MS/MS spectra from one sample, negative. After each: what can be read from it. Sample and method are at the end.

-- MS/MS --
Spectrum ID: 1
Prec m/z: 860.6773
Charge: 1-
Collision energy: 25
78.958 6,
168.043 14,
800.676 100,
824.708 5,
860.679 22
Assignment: Best ion formula, uncertain: C49H95ClNO8-. Another ion of the same compound would help confirm this. Observed at 878 s.

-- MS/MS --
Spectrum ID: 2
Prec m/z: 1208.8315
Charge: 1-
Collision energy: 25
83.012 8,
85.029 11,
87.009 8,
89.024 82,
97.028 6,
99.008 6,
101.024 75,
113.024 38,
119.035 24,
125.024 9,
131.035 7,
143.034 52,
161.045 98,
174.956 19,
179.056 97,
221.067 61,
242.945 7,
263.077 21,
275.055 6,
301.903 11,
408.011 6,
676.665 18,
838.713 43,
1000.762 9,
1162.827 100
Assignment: The ion is C63H118NO20-. Observed at 868 s.

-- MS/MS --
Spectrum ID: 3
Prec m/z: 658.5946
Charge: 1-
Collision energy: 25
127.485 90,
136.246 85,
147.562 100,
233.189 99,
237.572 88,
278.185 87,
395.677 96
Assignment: Best ion formula, uncertain: C40H81ClNO3-. Another ion of the same compound would help confirm this. Much of the strong signal is not assigned to this ion. Observed at 869 s.

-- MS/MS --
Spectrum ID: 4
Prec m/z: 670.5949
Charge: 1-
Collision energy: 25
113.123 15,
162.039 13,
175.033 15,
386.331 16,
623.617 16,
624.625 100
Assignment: Best ion formula, uncertain: C41H81ClNO3-. Another ion of the same compound would help confirm this. Much of the strong signal is not assigned to this ion. The spectrum may be mixed. Observed at 873 s.

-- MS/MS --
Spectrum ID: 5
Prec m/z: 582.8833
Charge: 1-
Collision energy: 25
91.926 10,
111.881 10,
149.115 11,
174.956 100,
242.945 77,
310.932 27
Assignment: Likely inorganic or metal-containing ion. (p = 0.80). Observed at 878 s.

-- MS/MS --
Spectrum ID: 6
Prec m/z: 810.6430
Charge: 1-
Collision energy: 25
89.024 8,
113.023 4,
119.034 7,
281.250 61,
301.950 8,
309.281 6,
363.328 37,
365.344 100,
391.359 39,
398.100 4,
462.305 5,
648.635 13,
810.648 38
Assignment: Likely formula C47H90NO7P ([M-H]-, ion C47H89NO7P-). Class: Glycerophospholipids. (p = 0.83). Observed at 874 s.
Peaks: 281.250 C18H33O2-; 309.281 C20H37O2-; 363.328 C24H43O2-; 365.344 C24H45O2-; 391.359 C26H47O2-; 810.648 precursor

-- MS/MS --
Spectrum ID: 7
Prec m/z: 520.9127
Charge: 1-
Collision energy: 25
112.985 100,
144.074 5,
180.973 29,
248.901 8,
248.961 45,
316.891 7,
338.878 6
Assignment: Likely inorganic or metal-containing ion. (p = 0.80). Observed at 873 s.

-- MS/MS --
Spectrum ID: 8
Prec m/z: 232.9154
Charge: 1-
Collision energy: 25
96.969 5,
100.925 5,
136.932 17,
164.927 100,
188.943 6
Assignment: Likely inorganic or metal-containing ion. (p = 0.80). Observed at 874 s.

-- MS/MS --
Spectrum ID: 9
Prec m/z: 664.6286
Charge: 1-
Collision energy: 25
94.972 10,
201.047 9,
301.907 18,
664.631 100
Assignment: Best ion formula, uncertain: C42H82NO4-. This scan alone may not settle the call. Observed at 877 s.

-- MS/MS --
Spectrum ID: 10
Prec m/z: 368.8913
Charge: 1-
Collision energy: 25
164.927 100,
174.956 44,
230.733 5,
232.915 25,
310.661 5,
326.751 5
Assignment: Likely inorganic or metal-containing ion. (p = 0.80). Observed at 871 s.

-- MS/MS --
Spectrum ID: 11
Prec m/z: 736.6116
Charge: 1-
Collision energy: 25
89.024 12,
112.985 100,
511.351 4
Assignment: Best ion formula, uncertain: C42H81F3NO5-. Another ion of the same compound would help confirm this. Observed at 870 s.

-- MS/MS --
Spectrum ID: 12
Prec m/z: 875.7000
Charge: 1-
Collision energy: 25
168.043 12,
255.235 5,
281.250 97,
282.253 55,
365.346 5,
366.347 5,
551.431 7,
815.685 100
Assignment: Best ion formula, uncertain: C49H97NO9P-. The selected precursor is its M+1 isotope peak. Observed at 871 s.

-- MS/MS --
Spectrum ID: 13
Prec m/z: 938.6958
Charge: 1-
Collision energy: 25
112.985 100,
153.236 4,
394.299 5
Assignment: Probably HexCer 43:1;O2, C49H95NO8, as [M+CF3COO]-. Another ion of the same compound would help confirm this. (p = 0.89). Observed at 877 s.
Peaks: 112.985 C2F3O2-

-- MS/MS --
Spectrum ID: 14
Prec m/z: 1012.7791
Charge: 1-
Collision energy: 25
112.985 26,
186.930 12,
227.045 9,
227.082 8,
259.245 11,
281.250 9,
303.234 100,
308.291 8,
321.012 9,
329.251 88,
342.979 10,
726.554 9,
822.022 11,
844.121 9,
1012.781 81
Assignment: Likely formula C61H108NO8P ([M-H]-, ion C61H107NO8P-). Class: Glycerophospholipids. (p = 0.80). Observed at 869 s.
Ranked candidates for C61H108NO8P [M-H]-: CCCCC=CCCCCCCCCCCC=COCC(COP(=O)(O)OCCNC(=O)CCCCCCCCCCCCCCC)OC(=O)CCC=CCC=CCC=CCC=CCC=CCCCCC 0.17; CCCCCC=CCC=CCC=CCC=CCC=CCCC(=O)OC(COC=CCCCCCCCCCCCCCC)COP(=O)(O)OCCNC(=O)CCCCCCCC=CCCCCCCCC 0.12; other 0.71
Peaks: 259.245 C19H31-; 281.250 C18H33O2-; 303.234 C20H31O2-; 1012.781 precursor

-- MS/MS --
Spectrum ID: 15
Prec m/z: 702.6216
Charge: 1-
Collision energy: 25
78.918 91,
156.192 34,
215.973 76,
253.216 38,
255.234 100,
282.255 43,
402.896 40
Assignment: Best ion formula, uncertain: C42H85ClNO4-. Another ion of the same compound would help confirm this. Much of the strong signal is not assigned to this ion. Observed at 873 s.

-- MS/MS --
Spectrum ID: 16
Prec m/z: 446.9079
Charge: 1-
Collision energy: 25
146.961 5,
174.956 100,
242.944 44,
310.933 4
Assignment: Likely inorganic or metal-containing ion. (p = 0.80). Observed at 875 s.

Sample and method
Organism: Homo sapiens
Instrument: ABI Sciex 6600 TripleTOF
Material: Cultured cells
Genotype: wild type
Strain: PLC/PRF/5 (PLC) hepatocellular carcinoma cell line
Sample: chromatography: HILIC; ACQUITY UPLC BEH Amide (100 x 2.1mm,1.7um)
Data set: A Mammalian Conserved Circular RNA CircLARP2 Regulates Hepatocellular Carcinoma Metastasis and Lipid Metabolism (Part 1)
